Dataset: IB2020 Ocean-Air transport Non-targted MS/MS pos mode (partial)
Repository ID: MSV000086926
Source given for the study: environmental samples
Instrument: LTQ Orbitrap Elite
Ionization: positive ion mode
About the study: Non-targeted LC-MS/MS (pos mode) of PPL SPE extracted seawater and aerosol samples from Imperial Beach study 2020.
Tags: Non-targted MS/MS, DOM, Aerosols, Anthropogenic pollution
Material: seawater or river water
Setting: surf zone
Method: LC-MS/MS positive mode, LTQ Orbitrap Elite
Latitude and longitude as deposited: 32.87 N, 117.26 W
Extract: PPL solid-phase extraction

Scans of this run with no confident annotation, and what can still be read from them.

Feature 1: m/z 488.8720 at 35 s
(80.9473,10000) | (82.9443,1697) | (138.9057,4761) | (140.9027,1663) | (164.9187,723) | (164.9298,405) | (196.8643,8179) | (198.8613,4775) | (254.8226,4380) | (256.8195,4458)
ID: Likely inorganic or metal-containing ion. Confidence 0.80.

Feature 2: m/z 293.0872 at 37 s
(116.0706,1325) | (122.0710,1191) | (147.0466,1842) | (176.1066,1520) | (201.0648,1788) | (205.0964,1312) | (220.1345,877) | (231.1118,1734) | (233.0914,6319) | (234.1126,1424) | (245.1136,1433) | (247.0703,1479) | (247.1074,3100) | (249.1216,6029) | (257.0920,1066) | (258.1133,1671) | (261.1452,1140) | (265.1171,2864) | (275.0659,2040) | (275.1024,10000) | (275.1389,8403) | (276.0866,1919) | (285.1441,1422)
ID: Low-mass fragments fit 122.0710 C6H8N3+, 116.0706 C5H10NO2+.

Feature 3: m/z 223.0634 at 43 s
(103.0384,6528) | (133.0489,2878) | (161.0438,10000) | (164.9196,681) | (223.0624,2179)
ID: Low-mass fragments fit 161.0438 C6H9O5+, 133.0489 C5H9O4+, 103.0384 C4H7O3+.
